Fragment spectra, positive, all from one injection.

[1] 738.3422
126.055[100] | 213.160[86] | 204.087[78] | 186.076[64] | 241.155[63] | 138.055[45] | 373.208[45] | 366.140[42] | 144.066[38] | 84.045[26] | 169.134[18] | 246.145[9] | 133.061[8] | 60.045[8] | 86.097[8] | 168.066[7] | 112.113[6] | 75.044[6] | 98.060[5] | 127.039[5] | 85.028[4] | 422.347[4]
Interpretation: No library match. Formula: undetermined. By mass alone: 169.134 C9H17N2O+, 168.066 C8H10NO3+, 144.066 C6H10NO3+, 138.055 C7H8NO2+, 126.055 C6H8NO2+, 112.113 C7H14N+, 98.060 C5H8NO+, 86.097 C5H12N+, 84.045 C4H6NO+, 75.044 C3H7O2+, 60.045 C2H6NO+. RT 1.0 min.

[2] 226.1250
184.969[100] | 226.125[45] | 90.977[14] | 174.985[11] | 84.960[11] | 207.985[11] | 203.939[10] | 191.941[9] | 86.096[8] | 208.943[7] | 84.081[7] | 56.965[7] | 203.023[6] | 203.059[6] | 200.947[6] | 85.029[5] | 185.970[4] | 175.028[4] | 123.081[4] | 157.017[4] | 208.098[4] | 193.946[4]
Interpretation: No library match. Formula: undetermined. By mass alone: 86.096 C5H12N+, 84.081 C5H10N+. RT 2.0 min.

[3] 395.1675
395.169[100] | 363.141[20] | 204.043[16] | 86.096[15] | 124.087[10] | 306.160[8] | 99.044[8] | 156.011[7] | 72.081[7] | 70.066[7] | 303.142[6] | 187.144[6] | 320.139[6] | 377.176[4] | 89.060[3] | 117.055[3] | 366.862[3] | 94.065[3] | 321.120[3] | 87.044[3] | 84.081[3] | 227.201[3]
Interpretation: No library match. Formula: undetermined. Losses from the precursor: CH4O to 363.141. By mass alone: 124.087 C6H10N3+, 117.055 C5H9O3+, 99.044 C5H7O2+, 94.065 C6H8N+, 89.060 C4H9O2+, 87.044 C4H7O2+, 86.096 C5H12N+, 84.081 C5H10N+, 72.081 C4H10N+, 70.066 C4H8N+. RT 2.3 min.

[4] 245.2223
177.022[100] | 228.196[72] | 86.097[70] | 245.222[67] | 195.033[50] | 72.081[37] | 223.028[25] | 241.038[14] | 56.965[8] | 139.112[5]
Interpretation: Best ion formula, uncertain: C13H29N2O2+. Another ion of the same compound would help confirm this. RT 2.4 min.

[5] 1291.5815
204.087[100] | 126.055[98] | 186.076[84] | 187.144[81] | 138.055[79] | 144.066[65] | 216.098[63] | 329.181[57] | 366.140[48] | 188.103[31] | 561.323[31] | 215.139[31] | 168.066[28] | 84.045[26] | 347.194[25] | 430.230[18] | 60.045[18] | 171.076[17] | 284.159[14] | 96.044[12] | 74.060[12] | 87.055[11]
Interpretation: Best ion formula, uncertain: C58H84N12NaO20+. Another ion of the same compound would help confirm this. (p = 0.64). RT 2.4 min.
Assigned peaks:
  60.045 C2H6NO+
  74.060 C3H8NO+
  84.045 C4H6NO+
  87.055 C3H7N2O+
  96.044 C5H6NO+
  126.055 C6H8NO2+
  138.055 C7H8NO2+
  144.066 C6H10NO3+
  168.066 C8H10NO3+
  171.076 C7H11N2O3+
  186.076 C8H12NO4+
  187.144 C9H19N2O2+
  188.103 C7H14N3O3+
  204.087 C8H14NO5+
  215.139 C10H19N2O3+
  216.098 C8H14N3O4+

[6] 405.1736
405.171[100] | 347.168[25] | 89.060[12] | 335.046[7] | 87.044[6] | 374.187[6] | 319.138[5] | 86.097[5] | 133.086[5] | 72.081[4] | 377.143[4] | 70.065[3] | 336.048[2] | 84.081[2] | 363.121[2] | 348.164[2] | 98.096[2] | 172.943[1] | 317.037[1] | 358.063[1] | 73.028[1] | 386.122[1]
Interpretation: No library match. Formula: undetermined. Losses from the precursor: C2H4 to 377.143. By mass alone: 98.096 C6H12N+, 89.060 C4H9O2+, 87.044 C4H7O2+, 86.097 C5H12N+, 84.081 C5H10N+, 72.081 C4H10N+, 70.065 C4H8N+. RT 3.1 min.

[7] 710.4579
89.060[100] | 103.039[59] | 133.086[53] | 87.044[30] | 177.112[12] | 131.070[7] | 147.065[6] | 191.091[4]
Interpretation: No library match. Candidate ion formulas, none certain: C35H69NO11P+ (score 0.27, explains 100%). By mass alone: 147.065 C6H11O4+, 131.070 C6H11O3+, 103.039 C4H7O3+, 89.060 C4H9O2+, 87.044 C4H7O2+. RT 3.2 min.

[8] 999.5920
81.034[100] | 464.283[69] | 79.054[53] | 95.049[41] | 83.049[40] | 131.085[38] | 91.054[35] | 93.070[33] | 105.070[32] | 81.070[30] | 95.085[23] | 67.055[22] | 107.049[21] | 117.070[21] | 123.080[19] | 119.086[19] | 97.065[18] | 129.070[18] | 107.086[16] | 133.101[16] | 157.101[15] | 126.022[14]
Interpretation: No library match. Formula: undetermined. By mass alone: 157.101 C12H13+, 131.085 C10H11+, 129.070 C10H9+, 123.080 C8H11O+, 119.086 C9H11+, 117.070 C9H9+, 107.086 C8H11+, 107.049 C7H7O+, 105.070 C8H9+, 97.065 C6H9O+, 95.085 C7H11+, 95.049 C6H7O+, 93.070 C7H9+, 91.054 C7H7+, 83.049 C5H7O+, 81.070 C6H9+, 81.034 C5H5O+, 79.054 C6H7+, 67.055 C5H7+. RT 4.5 min.

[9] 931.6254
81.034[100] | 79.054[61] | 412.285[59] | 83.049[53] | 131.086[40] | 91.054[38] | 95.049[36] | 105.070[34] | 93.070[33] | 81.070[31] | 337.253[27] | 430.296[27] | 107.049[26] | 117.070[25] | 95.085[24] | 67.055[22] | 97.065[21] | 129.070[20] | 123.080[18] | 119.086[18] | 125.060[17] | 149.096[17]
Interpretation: Best ion formula, uncertain: C52H87N2O12+. (p = 0.89). RT 4.5 min.
Possible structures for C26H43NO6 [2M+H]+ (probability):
  glycocholic acid, CC(CCC(=O)NCC(=O)O)C1CCC2C3C(O)CC4CC(O)CCC4(C)C3CC(O)C12C 8%
  glycohyocholic acid, CC(CCC(=O)NCC(=O)O)C1CCC2C3C(O)C(O)C4CC(O)CCC4(C)C3CCC12C 5%
  none of these 87%
Assigned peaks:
  67.055 C5H7+
  79.054 C6H7+
  81.034 C5H5O+
  81.070 C6H9+
  83.049 C5H7O+
  91.054 C7H7+
  93.070 C7H9+
  95.049 C6H7O+
  95.085 C7H11+
  97.065 C6H9O+
  105.070 C8H9+
  107.049 C7H7O+
  117.070 C9H9+
  119.086 C9H11+
  123.080 C8H11O+
  125.060 C7H9O2+
  129.070 C10H9+
  131.086 C10H11+
  149.096 C10H13O+
  337.253 C24H33O+
  412.285 C26H38NO3+
  430.296 C26H40NO4+

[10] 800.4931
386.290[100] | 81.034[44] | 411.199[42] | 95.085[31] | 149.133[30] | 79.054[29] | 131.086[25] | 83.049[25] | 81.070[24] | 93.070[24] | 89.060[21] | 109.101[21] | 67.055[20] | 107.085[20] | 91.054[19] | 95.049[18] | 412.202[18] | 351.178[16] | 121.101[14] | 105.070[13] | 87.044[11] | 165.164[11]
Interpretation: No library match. Formula: undetermined. By mass alone: 165.164 C12H21+, 149.133 C11H17+, 131.086 C10H11+, 121.101 C9H13+, 109.101 C8H13+, 107.085 C8H11+, 105.070 C8H9+, 95.085 C7H11+, 95.049 C6H7O+, 93.070 C7H9+, 91.054 C7H7+, 89.060 C4H9O2+, 87.044 C4H7O2+, 83.049 C5H7O+, 81.070 C6H9+, 81.034 C5H5O+, 79.054 C6H7+, 67.055 C5H7+. RT 5.5 min.

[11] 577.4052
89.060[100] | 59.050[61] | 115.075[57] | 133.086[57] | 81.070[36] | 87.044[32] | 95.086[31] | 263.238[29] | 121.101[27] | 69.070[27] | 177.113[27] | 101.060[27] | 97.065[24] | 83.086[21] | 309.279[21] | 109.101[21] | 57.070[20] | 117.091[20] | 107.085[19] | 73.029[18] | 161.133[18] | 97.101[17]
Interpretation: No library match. Candidate ion formulas, none certain: C29H57N2O9+ (score 0.58, explains 100%). Assuming C29H57N2O9+: peaks explained: 309.279 C20H37O2+, 263.238 C18H31O+, 177.113 C8H17O4+, 161.133 C12H17+, 121.101 C9H13+, 117.091 C6H13O2+, 115.075 C6H11O2+, 109.101 C8H13+, 107.085 C8H11+, 101.060 C5H9O2+, 97.101 C7H13+, 97.065 C6H9O+, 95.086 C7H11+, 89.060 C4H9O2+, 87.044 C4H7O2+, 83.086 C6H11+, 81.070 C6H9+, 73.029 C3H5O2+, 69.070 C5H9+, 59.050 C3H7O+, 57.070 C4H9+. RT 7.9 min.

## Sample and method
Organism or sample type: Homo sapiens
Acquired on: Q Exactive
Study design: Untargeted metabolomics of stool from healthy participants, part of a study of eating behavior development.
Run details: extract: ethanol-water (9:1); clinical group: healthy; material: stool; method: C18 RP-UHPLC, Q Exactive, positive mode
Dataset: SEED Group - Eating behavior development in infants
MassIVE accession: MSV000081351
